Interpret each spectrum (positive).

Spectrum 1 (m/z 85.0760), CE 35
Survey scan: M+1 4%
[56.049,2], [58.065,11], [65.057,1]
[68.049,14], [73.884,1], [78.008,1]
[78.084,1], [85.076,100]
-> The ion is C4H9N2+. A better scan would help confirm this. RT 1.0 min.
Peaks:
  56.049: C3H6N+ (loss of CH3N)
  58.065: C3H8N+ (loss of HCN)
  68.049: C4H6N+ (loss of NH3)
  85.076: precursor
Chance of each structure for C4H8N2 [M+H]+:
  4-aminobutanenitrile, N#CCCCN 0.10
  2-methylpropane-1,3-diimine, CC(C=N)C=N 0.03
  other 0.87

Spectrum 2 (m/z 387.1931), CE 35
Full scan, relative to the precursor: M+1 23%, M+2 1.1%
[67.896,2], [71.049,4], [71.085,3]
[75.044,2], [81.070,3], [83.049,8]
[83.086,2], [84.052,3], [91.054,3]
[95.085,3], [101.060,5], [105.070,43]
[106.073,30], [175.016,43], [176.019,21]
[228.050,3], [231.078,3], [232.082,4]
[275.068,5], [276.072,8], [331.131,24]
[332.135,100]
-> Losses from the precursor: C4H8 to 331.131. Fragments with one fitting formula: 105.070 C8H9+, 83.049 C5H7O+. RT 1.0 min.

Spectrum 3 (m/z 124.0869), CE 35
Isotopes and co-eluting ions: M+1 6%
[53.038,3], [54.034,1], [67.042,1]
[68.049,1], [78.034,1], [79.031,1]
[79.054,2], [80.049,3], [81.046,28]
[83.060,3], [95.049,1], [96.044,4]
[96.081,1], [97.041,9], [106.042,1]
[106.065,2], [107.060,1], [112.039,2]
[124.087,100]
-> C6H10N3+; most likely C6H9N3 as [M+H]+. No structure assigned. RT 1.0 min.

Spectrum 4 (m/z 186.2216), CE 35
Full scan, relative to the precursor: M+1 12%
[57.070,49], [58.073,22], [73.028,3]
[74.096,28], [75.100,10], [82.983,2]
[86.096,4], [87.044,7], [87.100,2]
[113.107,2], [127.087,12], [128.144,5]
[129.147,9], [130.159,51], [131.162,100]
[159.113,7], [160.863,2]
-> The ion is C12H28N+. Much of the strong signal is not assigned to this ion. RT 1.1 min.

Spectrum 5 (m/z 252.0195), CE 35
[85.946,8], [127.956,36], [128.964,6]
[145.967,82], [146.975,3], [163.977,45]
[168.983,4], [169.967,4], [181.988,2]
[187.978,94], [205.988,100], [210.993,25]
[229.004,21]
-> Reads as inorganic or metal-containing ion. RT 1.1 min.

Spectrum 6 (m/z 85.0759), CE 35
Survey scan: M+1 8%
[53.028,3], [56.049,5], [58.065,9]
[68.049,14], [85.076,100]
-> C4H9N2+; most likely C4H8N2 as [M+H]+. No structure assigned. RT 1.1 min.
Peaks:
  56.049: C3H6N+ (loss of CH3N)
  58.065: C3H8N+ (loss of HCN)
  68.049: C4H6N+ (loss of NH3)
  85.076: precursor
Chance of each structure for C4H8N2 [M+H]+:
  4-aminobutanenitrile, N#CCCCN 0.09
  2-methylpropane-1,3-diimine, CC(C=N)C=N 0.04
  other 0.87

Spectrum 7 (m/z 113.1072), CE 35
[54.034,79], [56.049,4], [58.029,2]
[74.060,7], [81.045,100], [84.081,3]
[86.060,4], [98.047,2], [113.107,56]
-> C6H13N2+; most likely C6H12N2 as [M+H]+. No structure assigned. The spectrum may be mixed. RT 1.1 min.

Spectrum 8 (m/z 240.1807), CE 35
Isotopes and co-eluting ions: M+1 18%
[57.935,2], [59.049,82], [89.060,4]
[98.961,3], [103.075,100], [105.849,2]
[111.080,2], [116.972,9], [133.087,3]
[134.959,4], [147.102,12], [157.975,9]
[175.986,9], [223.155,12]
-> Tentatively Tetraglyme, COCCOCCOCCOCCOC (C10H22O5, [M+NH4]+). Class: Organooxygen compounds. RT 1.1 min.
Peaks:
  59.049: C3H7O+
  89.060: C4H9O2+
  103.075: C5H11O2+
  147.102: C7H15O3+ (loss of C3H11NO2)
  223.155: C10H23O5+ (loss of NH3)
Chance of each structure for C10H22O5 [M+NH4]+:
  Tetraglyme, COCCOCCOCCOCCOC 0.60
  other 0.40

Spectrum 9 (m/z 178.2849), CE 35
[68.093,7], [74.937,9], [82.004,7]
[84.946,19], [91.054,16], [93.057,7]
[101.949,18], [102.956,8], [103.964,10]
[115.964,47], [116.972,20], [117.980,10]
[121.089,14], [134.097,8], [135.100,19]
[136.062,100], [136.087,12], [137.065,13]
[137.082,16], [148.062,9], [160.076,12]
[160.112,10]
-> Unassigned. RT 1.1 min.

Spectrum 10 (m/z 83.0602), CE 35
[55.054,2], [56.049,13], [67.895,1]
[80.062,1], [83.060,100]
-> C4H7N2+; most likely C4H6N2 as [M+H]+. No structure assigned. RT 1.1 min.
Peaks:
  56.049: C3H6N+ (loss of HCN)
  83.060: precursor
Chance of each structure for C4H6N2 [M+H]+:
  Fomepizole, Cc1cn[nH]c1 0.17
  1-Methylimidazole, Cn1ccnc1 0.08
  other 0.75

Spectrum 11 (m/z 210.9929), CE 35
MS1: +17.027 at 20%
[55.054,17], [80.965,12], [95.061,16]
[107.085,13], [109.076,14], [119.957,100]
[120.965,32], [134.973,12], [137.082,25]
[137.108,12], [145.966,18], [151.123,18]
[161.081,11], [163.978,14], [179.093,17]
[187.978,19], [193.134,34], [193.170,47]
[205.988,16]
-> Reads as inorganic or metal-containing ion. RT 1.1 min.

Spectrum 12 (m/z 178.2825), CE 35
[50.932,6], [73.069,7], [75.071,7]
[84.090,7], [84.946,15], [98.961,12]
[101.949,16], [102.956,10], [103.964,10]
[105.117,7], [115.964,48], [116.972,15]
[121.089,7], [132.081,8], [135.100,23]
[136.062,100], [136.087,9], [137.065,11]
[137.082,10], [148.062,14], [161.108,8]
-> Not annotated. The spectrum may be mixed. RT 1.1 min.

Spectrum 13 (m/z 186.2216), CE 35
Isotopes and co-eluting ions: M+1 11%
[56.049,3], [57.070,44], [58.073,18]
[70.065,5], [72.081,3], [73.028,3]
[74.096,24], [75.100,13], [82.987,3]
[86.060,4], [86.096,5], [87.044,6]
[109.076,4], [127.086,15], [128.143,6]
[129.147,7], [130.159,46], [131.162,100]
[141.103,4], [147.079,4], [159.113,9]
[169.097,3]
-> The ion is C12H28N+. Much of the strong signal is not assigned to this ion. RT 1.2 min.

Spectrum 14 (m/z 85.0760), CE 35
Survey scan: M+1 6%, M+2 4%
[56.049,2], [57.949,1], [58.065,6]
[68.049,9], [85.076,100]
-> C4H9N2+; most likely C4H8N2 as [M+H]+. No structure assigned. RT 1.2 min.
Peaks:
  56.049: C3H6N+ (loss of CH3N)
  58.065: C3H8N+ (loss of HCN)
  68.049: C4H6N+ (loss of NH3)
  85.076: precursor
Chance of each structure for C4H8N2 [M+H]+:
  4-aminobutanenitrile, N#CCCCN 0.09
  2-methylpropane-1,3-diimine, CC(C=N)C=N 0.04
  other 0.87

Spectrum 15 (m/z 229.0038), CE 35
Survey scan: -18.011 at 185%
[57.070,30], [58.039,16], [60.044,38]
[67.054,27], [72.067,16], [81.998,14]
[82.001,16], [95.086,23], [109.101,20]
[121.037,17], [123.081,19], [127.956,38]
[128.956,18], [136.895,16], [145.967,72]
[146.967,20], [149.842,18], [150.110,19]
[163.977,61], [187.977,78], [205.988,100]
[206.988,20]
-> Reads as inorganic or metal-containing ion. A better scan would help confirm this. RT 1.2 min.

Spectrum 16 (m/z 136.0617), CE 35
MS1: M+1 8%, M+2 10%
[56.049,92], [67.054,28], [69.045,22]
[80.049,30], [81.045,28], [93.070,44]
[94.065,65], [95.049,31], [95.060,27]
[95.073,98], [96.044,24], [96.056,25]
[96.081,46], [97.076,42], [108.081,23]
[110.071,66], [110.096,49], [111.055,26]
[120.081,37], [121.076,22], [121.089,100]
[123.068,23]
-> The ion is C5H6N5+. A better scan would help confirm this. Much of the strong signal is not assigned to this ion. RT 1.2 min.

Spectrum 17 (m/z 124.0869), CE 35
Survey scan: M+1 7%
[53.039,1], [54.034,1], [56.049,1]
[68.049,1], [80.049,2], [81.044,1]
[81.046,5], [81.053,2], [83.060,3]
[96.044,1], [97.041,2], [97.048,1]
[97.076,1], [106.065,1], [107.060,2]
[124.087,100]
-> The ion is C6H10N3+. RT 1.2 min.

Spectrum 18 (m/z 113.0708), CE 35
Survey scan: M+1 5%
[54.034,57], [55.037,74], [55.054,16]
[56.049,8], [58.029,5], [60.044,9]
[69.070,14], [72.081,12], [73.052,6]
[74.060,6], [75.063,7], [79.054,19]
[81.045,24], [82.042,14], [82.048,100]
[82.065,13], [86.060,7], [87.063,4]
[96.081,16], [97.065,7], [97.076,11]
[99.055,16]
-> Ion formula probably C5H9N2O+. Much of the strong signal is not assigned to this ion. RT 1.2 min.

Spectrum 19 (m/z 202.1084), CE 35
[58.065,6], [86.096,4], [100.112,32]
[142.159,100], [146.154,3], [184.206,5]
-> Fragments with one fitting formula: 100.112 C6H14N+, 58.065 C3H8N+. The spectrum may be mixed. RT 1.2 min.

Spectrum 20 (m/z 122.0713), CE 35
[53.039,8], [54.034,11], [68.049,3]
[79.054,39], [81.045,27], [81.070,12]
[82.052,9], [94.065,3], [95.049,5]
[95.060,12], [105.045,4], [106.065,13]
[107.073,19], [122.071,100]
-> The ion is C6H8N3+. The spectrum may be mixed. RT 1.2 min.

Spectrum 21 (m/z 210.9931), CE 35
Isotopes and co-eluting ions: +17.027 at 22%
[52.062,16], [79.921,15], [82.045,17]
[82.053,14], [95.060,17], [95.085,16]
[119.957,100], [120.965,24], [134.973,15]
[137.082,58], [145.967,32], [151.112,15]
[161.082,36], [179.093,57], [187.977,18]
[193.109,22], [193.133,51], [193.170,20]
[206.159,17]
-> Reads as inorganic or metal-containing ion. A better scan would help confirm this. RT 1.2 min.

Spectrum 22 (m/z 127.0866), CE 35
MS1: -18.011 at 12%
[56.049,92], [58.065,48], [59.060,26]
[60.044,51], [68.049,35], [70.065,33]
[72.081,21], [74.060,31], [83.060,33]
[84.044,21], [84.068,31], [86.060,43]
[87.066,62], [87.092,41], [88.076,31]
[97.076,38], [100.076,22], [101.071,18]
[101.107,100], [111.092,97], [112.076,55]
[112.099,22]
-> Ion formula probably C6H11N2O+. RT 1.2 min.
Peaks:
  56.049: C3H6N+ (loss of C3H5NO)
  58.065: C3H8N+ (loss of C3H3NO)
  59.060: C2H7N2+ (loss of C4H4O)
  60.044: C2H6NO+ (loss of C4H5N)
  68.049: C4H6N+ (loss of C2H5NO)
  70.065: C4H8N+ (loss of C2H3NO)
  72.081: C4H10N+ (loss of C2HNO)
  74.060: C3H8NO+ (loss of C3H3N)
  83.060: C4H7N2+ (loss of C2H4O)
  84.044: C4H6NO+ (loss of C2H5N)
  86.060: C4H8NO+ (loss of C2H3N)
  88.076: C4H10NO+ (loss of C2HN)
  97.076: C5H9N2+ (loss of CH2O)
  100.076: C5H10NO+ (loss of HCN)
  101.071: C4H9N2O+ (loss of C2H2)

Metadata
Sample origin: Homo sapiens
Acquired on: Thermo Orbitrap Fusion Lumos Tribrid
Sample: method: HILIC positive mode; clinical group: leukemia; material: pre-infusion CD19 CAR-T cells; outcome: Long term responders; sample source: CAR-T cells
Title: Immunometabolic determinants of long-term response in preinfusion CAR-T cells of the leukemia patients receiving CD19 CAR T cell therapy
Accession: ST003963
